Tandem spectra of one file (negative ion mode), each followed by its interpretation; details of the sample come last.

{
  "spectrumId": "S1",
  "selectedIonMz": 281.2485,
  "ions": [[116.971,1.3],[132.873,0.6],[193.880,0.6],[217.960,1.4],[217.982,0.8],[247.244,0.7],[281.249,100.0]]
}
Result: Likely inorganic or metal-containing ion. A better scan would help confirm this. Confidence 0.78. Elutes at 523 s. Collision energy 30.

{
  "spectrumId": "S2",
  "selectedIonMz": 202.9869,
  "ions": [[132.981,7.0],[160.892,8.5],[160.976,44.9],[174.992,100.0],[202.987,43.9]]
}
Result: Neutral losses: CO to 174.992, C2H2O to 160.976. Candidate ion formulas, none certain: C5H4N2O5P-, score 0.61. If C5H4N2O5P-: fragments: 174.992 C4H4N2O4P-, 160.976 C3H2N2O4P-, 132.981 C2H2N2O3P-. Elutes at 523 s. Collision energy 30.

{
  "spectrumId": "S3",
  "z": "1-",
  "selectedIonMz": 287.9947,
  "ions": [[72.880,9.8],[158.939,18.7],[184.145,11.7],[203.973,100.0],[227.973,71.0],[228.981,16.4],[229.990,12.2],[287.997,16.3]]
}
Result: Likely inorganic or metal-containing ion. Confidence 0.80. Elutes at 521 s. Collision energy 30.

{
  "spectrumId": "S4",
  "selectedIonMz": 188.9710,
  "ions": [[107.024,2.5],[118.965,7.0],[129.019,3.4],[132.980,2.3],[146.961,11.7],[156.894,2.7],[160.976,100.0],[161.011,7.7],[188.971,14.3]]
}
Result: Likely inorganic or metal-containing ion. Confidence 0.80. Elutes at 524 s. Collision energy 30.

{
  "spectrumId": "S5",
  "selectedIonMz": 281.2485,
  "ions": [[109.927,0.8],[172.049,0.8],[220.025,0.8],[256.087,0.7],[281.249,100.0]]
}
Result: The ion is C18H33O2-. Possibly formed in the source. Elutes at 526 s. Collision energy 30.

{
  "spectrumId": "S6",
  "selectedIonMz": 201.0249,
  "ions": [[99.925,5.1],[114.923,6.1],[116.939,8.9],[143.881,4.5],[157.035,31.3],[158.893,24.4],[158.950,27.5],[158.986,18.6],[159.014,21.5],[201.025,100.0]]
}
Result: Likely inorganic or metal-containing ion. Confidence 0.80. Elutes at 524 s. Collision energy 30.

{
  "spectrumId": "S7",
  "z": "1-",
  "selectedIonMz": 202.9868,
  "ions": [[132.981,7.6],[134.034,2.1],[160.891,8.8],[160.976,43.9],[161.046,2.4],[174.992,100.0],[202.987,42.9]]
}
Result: Neutral losses: CO to 174.992, C2H2O to 160.976. Candidate ion formulas, none certain: C5H4N2O5P-, score 0.73. If C5H4N2O5P-: peaks explained: 174.992 C4H4N2O4P-, 160.976 C3H2N2O4P-, 132.981 C2H2N2O3P-. Elutes at 520 s. Collision energy 30.

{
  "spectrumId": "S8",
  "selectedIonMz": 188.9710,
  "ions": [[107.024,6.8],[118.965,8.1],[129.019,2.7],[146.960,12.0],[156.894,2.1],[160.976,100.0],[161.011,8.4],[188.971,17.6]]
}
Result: Likely inorganic or metal-containing ion. Confidence 0.80. Elutes at 519 s. Collision energy 30.

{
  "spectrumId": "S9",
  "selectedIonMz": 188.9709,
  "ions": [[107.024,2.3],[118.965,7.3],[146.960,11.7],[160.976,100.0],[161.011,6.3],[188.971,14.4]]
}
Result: Likely inorganic or metal-containing ion. Confidence 0.80. Elutes at 522 s. Collision energy 30.

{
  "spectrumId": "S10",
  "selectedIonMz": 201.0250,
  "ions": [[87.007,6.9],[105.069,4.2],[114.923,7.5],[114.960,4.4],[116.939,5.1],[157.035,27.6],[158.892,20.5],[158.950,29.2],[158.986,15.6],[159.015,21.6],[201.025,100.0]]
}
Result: Likely inorganic or metal-containing ion. Confidence 0.80. Elutes at 527 s. Collision energy 30.

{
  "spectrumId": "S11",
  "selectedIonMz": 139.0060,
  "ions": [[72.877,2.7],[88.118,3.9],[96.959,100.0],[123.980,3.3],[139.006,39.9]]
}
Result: Likely inorganic or metal-containing ion. Confidence 0.65. Elutes at 520 s. Collision energy 30.

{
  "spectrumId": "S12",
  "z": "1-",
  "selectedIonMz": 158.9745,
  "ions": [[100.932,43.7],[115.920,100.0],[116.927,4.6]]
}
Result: Likely inorganic or metal-containing ion. Confidence 0.80. Elutes at 522 s. Collision energy 30.

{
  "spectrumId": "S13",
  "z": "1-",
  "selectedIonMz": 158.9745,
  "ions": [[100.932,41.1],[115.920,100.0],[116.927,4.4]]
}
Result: Likely inorganic or metal-containing ion. Confidence 0.80. Elutes at 524 s. Collision energy 30.

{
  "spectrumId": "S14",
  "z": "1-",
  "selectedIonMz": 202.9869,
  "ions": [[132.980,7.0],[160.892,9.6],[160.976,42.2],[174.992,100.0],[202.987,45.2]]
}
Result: Neutral losses: CO to 174.992, C2H2O to 160.976. Candidate ion formulas, none certain: C5H4N2O5P-, score 0.58. If C5H4N2O5P-: fragment formulas: 174.992 C4H4N2O4P-, 160.976 C3H2N2O4P-, 132.980 C2H2N2O3P-. Elutes at 525 s. Collision energy 30.

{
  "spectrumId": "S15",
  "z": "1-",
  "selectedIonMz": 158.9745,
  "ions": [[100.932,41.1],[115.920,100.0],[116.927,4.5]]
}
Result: Likely inorganic or metal-containing ion. Confidence 0.80. Elutes at 527 s. Collision energy 30.

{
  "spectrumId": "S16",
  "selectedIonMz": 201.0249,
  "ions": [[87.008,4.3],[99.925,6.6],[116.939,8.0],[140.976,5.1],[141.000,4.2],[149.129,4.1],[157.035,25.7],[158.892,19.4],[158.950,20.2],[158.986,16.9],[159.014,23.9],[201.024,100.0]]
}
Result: Likely inorganic or metal-containing ion. Confidence 0.80. Elutes at 521 s. Collision energy 30.

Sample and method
Organism: Homo sapiens
Mass spectrometer: Thermo Q Exactive HF hybrid Orbitrap
This injection: method: reversed phase C18, negative mode; treatment: fatty acid supplementation; genotype: HADHA mutant; time: 12 days; material: iPSC-derived cardiomyocytes; mass range: lowmz
Data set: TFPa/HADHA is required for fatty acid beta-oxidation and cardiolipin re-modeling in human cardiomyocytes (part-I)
